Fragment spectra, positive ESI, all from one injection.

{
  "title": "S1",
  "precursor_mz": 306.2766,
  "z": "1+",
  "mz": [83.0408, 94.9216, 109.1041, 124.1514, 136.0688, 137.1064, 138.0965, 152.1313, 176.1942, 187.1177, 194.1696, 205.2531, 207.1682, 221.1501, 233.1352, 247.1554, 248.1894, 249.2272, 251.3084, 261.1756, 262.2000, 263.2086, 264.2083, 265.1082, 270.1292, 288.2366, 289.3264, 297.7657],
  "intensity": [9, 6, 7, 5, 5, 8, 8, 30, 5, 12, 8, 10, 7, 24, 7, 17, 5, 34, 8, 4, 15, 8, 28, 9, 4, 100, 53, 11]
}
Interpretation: Tentative composition C18H37NNaO+. Another ion of the same compound would help confirm this. Much of the strong signal is not assigned to this ion. Elutes at 1799 s.

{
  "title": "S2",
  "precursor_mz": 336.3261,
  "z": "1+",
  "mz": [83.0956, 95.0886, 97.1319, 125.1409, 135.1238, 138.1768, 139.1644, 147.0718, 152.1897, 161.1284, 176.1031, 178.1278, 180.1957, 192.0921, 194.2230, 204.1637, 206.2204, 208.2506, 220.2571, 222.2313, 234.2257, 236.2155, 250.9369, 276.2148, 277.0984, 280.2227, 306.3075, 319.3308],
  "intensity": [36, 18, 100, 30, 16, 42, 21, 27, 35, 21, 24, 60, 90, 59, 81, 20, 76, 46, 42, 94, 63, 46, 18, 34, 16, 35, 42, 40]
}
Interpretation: The ion is C22H42NO+. This scan alone may not settle the call. Elutes at 1812 s.

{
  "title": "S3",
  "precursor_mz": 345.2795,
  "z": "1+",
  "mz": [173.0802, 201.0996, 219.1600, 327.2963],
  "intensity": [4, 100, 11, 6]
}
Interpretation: Tentative composition C23H37O2+. This scan alone may not settle the call. Much of the strong signal is not assigned to this ion. Elutes at 1772 s.

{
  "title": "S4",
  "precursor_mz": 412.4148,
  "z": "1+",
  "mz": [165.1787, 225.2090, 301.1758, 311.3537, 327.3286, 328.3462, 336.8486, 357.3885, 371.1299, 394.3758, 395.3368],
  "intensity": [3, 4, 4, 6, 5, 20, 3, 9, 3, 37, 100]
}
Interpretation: Tentative composition C26H54NO2+. This scan alone may not settle the call. Much of the strong signal is not assigned to this ion. Elutes at 1819 s.

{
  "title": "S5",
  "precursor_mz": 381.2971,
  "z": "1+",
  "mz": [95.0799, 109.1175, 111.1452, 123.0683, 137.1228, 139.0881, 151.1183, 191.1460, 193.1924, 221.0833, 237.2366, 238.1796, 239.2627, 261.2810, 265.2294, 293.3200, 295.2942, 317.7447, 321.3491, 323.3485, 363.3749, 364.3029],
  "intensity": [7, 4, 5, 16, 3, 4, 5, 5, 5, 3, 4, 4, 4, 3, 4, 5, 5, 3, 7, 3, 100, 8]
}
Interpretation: Tentative composition C21H42NaO4+. This scan alone may not settle the call. Much of the strong signal is not assigned to this ion. Elutes at 1841 s.

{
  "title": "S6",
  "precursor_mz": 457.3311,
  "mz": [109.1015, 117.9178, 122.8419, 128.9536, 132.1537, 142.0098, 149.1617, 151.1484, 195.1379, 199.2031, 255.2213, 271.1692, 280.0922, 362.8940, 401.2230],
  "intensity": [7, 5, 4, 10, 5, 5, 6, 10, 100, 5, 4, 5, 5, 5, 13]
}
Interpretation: Low-mass fragments fit 151.1484 C11H19+, 109.1015 C8H13+. Formula candidates: C29H45O4+, score 0.38. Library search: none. Elutes at 1791 s.

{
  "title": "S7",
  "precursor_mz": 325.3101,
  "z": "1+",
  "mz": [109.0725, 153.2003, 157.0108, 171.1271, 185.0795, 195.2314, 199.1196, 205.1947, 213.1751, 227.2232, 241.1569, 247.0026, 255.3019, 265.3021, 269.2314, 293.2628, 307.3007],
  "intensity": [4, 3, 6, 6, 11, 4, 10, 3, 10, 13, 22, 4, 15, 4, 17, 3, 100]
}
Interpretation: Ion C21H41O2+, likely [M+H]+ of C21H40O2; structure open. Elutes at 1855 s.

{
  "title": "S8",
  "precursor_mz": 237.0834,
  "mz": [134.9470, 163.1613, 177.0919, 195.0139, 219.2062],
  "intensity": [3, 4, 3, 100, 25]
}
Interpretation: Likely calcium adduct ion: CaC8H21O3S+. This scan alone may not settle the call. Elutes at 1822 s.

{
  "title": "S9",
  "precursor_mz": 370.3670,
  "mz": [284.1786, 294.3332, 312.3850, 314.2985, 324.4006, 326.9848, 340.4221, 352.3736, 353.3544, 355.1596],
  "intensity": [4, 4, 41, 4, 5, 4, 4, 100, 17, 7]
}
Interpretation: The ion is C23H48NO2+. This scan alone may not settle the call. Much of the strong signal is not assigned to this ion. Elutes at 1868 s.

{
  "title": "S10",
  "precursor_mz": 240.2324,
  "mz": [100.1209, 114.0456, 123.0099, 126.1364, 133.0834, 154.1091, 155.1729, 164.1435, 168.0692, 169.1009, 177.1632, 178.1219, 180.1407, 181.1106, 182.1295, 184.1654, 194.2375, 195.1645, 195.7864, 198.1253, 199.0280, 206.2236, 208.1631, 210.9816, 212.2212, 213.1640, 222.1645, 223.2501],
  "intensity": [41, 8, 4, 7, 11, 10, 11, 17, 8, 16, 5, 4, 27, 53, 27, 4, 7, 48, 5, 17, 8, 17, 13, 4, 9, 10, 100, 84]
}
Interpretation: No formula scored well. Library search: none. Elutes at 1782 s.

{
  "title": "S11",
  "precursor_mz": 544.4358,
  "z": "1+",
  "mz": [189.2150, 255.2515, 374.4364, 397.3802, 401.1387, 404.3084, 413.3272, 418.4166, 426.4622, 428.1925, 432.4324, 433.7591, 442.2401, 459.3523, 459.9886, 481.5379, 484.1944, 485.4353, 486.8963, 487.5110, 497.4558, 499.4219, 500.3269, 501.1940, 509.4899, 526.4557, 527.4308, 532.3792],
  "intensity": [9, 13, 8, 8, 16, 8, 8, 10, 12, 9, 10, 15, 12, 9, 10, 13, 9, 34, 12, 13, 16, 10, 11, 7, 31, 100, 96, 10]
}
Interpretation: Tentative composition C34H58NO4+. Much of the strong signal is not assigned to this ion. Elutes at 1791 s.

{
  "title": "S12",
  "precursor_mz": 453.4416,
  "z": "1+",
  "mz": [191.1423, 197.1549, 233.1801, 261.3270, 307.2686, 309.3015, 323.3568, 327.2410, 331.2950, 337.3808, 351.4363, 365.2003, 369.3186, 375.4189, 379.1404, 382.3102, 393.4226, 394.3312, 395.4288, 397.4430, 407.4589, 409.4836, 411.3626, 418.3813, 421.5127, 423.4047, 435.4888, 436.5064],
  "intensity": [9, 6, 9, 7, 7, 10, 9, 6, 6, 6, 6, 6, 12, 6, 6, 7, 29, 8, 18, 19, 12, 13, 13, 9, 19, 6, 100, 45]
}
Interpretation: Tentative composition C28H57N2O2+. This scan alone may not settle the call. Much of the strong signal is not assigned to this ion. Elutes at 1818 s.

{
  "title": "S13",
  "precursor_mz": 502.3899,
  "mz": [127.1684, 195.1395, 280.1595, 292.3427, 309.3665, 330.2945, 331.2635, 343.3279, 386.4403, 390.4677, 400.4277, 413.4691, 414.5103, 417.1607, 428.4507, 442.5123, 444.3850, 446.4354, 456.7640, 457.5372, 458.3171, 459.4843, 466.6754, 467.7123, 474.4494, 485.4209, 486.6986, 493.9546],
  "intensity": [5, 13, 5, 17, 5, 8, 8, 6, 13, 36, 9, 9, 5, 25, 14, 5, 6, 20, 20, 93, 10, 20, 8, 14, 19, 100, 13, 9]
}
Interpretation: Tentative composition C31H52NO4+. This scan alone may not settle the call. Much of the strong signal is not assigned to this ion. Elutes at 1794 s.

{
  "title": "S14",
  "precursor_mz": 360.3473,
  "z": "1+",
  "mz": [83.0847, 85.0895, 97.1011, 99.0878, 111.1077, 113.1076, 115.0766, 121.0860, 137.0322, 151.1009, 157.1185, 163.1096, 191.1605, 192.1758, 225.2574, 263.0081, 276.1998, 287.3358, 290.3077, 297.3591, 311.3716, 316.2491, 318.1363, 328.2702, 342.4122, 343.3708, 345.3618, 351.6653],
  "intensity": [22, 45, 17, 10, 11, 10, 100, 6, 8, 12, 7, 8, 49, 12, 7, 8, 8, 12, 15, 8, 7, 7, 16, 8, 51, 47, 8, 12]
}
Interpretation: Tentative composition C21H46NO3+. Elutes at 1826 s.

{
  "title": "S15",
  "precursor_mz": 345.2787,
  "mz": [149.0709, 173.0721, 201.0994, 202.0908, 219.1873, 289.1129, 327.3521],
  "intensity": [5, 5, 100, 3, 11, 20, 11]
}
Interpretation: The ion is C23H37O2+. This scan alone may not settle the call. Much of the strong signal is not assigned to this ion. Elutes at 1837 s.

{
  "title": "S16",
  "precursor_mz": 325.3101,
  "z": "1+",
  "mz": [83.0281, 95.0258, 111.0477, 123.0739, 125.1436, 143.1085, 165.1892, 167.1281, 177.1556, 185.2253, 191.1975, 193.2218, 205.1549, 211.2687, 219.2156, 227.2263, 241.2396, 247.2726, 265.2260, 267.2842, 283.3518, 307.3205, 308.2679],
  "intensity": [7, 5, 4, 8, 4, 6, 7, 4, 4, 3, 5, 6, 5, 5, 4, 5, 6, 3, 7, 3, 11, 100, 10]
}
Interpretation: The ion is C21H41O2+. This scan alone may not settle the call. Much of the strong signal is not assigned to this ion. Elutes at 1796 s.

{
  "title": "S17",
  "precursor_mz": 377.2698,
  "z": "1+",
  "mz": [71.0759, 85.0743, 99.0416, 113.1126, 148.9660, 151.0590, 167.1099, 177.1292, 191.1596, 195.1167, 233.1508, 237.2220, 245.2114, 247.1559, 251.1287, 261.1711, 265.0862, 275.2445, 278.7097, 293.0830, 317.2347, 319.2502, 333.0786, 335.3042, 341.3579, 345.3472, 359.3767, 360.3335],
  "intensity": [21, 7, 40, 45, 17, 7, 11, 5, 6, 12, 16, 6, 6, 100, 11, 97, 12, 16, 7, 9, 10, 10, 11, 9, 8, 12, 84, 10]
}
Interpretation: Tentative composition C23H37O4+. This scan alone may not settle the call. Elutes at 1778 s.

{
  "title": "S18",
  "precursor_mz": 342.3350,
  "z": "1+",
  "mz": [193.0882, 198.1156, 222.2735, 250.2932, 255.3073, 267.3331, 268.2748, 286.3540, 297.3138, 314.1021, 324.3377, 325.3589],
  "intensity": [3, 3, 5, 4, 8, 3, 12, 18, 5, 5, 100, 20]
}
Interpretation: Tentative composition C21H44NO2+. This scan alone may not settle the call. Much of the strong signal is not assigned to this ion. Elutes at 1830 s.

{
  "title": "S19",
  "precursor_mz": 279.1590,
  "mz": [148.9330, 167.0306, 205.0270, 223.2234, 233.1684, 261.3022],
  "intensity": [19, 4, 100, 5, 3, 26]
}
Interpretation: The ion is C16H23O4+. This scan alone may not settle the call. Much of the strong signal is not assigned to this ion. Elutes at 1827 s.

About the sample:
Source: Homo sapiens
MS platform: LTQ Orbitrap Velos
Material: primary lung fibroblasts
Time: 0 h
Method: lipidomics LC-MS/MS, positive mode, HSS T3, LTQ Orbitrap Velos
Treatment: mock infection (no virus)
Dataset: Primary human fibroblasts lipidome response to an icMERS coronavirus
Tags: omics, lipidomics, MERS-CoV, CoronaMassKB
